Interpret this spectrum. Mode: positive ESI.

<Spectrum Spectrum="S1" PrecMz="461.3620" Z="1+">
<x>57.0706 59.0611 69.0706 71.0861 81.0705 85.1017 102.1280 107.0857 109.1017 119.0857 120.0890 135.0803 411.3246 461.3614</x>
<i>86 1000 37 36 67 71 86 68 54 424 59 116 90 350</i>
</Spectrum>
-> Tentative composition C29H49O4+. This spectrum alone may not be enough to confirm it. tR 222 s.

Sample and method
Organism: Homo sapiens
Study design: Plasma lipidomics to find lipid biomarkers for non-invasive diagnosis of malignant brain gliomas versus healthy controls. Untargeted LC-MS discovery cohort was analysed, with pooled plasma QC samples run throughout.
Run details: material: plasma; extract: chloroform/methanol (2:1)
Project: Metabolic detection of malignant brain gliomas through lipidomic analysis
